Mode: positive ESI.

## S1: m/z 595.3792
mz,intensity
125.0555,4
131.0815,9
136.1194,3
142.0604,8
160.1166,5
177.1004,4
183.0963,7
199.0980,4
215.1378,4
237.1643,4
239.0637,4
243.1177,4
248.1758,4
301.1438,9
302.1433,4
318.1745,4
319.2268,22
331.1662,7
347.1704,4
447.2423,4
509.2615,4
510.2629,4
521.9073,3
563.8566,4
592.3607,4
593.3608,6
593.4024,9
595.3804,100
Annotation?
Ion formula C31H56NaO9+; adduct and structure open. A better scan would help confirm this. RT 364 s.

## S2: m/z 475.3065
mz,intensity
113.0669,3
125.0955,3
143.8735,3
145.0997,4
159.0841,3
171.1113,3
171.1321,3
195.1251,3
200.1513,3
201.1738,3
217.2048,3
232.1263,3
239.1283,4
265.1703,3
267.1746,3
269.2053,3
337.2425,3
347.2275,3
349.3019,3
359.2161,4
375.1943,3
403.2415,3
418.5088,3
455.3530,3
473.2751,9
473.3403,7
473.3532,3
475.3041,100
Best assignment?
Tentative composition C28H43O6+. A better scan would help confirm this. RT 365 s.

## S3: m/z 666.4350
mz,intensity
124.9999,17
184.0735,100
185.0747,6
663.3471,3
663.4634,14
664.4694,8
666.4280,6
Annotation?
Likely the lipid PC 25:1;O2 (C33H64NO10P, [M+H]+). RT 366 s.
Assigned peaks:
- 124.9999 = C2H6O4P+
- 184.0735 = C5H15NO4P+
- 666.4280 = C33H65NO10P+ (precursor)

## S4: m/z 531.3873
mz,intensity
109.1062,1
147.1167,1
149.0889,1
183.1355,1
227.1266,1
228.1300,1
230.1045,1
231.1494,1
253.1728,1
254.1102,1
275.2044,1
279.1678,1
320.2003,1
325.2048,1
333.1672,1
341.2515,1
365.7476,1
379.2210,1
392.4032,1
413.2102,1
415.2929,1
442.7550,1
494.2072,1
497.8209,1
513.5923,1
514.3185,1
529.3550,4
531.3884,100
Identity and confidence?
Fragments with one fitting formula: 147.1167 C11H15+. No confident formula. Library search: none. RT 374 s.

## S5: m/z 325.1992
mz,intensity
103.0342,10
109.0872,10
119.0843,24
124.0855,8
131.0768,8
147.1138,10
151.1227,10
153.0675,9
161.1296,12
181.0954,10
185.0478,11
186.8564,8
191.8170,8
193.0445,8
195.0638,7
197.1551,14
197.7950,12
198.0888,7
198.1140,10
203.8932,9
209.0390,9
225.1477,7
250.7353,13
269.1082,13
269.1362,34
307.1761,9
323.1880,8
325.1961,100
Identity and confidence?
Neutral losses: C4H8 to 269.1362. Fragments with one fitting formula: 151.1227 C9H15N2+. No confident formula. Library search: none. RT 381 s.

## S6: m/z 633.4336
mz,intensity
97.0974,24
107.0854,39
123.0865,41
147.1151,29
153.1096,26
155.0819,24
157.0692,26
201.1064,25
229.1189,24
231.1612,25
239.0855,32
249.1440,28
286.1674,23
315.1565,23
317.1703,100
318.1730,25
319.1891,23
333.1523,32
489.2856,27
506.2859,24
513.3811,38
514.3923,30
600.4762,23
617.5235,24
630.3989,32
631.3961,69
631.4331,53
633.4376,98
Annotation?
Fragments with one fitting formula: 107.0854 C8H11+. No confident formula. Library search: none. RT 387 s.

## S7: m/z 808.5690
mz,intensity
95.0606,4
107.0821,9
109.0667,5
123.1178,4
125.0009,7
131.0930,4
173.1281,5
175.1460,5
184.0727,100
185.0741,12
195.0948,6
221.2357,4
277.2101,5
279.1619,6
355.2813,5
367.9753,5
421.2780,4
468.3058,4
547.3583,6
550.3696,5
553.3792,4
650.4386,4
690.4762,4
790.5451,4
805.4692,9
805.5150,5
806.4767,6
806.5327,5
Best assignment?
C42H83NO11P+; most likely C42H82NO11P as [M+H]+. No structure assigned. Likely class: Glycerophospholipids. A better scan would help confirm this. RT 389 s.
Assigned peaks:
- 123.1178 = C9H15+
- 184.0727 = C5H15NO4P+
- 421.2780 = C21H41O8+
- 468.3058 = C22H47NO7P+
- 547.3583 = C25H56O10P+
- 650.4386 = C33H65NO9P+
Structure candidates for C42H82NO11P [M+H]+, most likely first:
- CCCCCCCCCCCCCCCC(=O)OCC(COP(=O)([O-])OCC[N+](C)(C)C)OC(=O)CCCCCCCC1OOC(CCCCCCCC)O1 0.35
- not listed 0.65

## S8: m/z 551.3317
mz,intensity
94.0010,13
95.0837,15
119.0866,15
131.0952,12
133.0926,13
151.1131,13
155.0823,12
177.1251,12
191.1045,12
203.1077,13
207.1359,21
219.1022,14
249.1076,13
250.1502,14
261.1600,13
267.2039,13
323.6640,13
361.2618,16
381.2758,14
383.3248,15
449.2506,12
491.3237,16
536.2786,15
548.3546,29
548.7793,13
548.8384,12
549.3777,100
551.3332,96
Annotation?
Tentative composition C32H48NaO6+. Another ion of the same compound would help confirm this. RT 391 s.

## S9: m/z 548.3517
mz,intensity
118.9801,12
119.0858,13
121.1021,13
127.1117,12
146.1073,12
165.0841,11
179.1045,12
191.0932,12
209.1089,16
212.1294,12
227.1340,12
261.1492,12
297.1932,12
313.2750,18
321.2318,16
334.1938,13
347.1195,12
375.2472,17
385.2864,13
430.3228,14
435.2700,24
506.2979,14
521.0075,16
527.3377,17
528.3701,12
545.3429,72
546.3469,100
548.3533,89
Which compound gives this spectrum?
Fragments with one fitting formula: 121.1021 C9H13+, 119.0858 C9H11+. No confident formula. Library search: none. RT 395 s.

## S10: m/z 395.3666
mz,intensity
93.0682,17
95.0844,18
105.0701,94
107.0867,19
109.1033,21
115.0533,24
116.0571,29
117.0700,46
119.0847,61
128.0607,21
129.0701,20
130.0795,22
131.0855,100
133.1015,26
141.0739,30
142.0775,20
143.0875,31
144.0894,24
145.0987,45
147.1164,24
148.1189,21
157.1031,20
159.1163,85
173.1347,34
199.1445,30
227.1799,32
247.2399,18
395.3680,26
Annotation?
C29H47+; most likely C29H50O2 as [M+H-2H2O]+. No structure assigned. Likely class: Steroids and steroid derivatives. RT 396 s.
Assigned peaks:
- 105.0701 = C8H9+
- 115.0533 = C9H7+
- 117.0700 = C9H9+
- 119.0847 = C9H11+
- 129.0701 = C10H9+
- 131.0855 = C10H11+
- 133.1015 = C10H13+
- 142.0775 = C11H10+•
- 147.1164 = C11H15+
- 159.1163 = C12H15+
- 227.1799 = C17H23+
- 395.3680 = C29H47+ (precursor)

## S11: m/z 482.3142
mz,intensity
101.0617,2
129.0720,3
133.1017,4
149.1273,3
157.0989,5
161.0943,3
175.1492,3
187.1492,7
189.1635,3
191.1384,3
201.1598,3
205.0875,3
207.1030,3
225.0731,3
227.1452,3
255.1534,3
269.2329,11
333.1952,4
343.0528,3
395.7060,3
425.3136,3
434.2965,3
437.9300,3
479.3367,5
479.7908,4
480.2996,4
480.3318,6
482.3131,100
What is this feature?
Fragments with one fitting formula: 149.1273 C6H17N2O2+, 133.1017 C10H13+. No confident formula. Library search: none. RT 397 s.

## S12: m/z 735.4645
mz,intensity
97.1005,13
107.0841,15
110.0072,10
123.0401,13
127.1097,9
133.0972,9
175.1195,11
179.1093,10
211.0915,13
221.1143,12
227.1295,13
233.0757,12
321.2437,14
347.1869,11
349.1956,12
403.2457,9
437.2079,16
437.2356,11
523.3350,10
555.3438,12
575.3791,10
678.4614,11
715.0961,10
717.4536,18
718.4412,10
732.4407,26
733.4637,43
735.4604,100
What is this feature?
Neutral losses: H2O to 717.4536. Fragments with one fitting formula: 97.1005 C7H13+. No confident formula. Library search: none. RT 400 s.

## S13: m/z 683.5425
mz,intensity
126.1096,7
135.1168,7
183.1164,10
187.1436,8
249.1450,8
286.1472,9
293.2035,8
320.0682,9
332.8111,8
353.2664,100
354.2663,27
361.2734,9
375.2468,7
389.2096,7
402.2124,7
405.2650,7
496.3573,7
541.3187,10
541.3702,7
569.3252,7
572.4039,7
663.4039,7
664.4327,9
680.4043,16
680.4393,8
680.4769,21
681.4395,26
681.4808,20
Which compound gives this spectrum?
Ion formula C38H76NaO8+; adduct and structure open. A better scan would help confirm this. RT 408 s.

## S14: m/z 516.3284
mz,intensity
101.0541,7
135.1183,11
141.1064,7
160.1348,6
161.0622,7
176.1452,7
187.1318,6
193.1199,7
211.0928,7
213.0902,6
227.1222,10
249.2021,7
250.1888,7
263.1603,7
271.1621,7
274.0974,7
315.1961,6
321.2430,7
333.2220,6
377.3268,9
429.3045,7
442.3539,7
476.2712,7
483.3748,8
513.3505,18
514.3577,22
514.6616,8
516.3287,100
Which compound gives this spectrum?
Tentative composition C28H47NNaO6+. A better scan would help confirm this. RT 419 s.

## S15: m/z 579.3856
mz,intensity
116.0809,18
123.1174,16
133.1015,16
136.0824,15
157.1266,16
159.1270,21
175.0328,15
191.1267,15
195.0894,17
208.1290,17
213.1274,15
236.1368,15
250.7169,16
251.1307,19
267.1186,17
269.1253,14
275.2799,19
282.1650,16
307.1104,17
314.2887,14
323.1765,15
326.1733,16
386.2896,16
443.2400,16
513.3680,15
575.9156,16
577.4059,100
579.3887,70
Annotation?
Fragments with one fitting formula: 133.1015 C10H13+, 123.1174 C9H15+, 116.0809 C4H10N3O+. No confident formula. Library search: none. RT 421 s.

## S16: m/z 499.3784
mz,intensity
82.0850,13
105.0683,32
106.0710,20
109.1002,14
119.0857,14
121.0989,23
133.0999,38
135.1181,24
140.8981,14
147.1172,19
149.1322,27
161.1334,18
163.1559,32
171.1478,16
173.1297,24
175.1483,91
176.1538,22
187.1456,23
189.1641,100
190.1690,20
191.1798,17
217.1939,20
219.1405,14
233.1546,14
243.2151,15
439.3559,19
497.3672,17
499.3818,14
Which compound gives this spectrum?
Ion formula C32H51O4+; adduct and structure open. RT 424 s.

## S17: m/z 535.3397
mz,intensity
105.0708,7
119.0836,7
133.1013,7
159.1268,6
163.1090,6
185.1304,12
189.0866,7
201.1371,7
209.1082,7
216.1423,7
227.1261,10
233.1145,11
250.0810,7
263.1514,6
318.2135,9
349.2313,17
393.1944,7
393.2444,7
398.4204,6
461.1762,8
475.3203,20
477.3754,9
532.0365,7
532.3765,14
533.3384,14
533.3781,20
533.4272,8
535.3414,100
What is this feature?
Tentative composition C32H48NaO5+. RT 427 s.

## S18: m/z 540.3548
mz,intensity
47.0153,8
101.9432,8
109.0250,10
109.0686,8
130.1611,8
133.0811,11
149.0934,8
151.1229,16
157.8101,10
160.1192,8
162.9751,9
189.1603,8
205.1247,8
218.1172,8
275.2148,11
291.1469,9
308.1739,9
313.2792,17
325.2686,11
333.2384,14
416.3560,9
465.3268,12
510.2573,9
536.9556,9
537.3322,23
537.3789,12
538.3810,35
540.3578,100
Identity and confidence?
Fragments with one fitting formula: 151.1229 C9H15N2+. No confident formula. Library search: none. RT 429 s.

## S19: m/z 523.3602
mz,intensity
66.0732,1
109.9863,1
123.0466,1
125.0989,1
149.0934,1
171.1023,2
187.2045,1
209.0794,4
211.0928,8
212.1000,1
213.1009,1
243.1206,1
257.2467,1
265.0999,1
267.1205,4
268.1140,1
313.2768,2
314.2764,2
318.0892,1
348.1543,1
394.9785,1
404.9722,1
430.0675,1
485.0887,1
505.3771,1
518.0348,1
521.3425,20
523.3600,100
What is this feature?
Ion formula C28H52NaO7+; adduct and structure open. RT 436 s.

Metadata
Species named by the depositors: Homo sapiens
Instrument: maXis
Study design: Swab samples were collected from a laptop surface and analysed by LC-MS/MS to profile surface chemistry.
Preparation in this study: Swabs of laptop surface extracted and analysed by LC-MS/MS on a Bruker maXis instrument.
Material: laptop surface swab
Setting: laptop surface
Dataset: laptop v3
MassIVE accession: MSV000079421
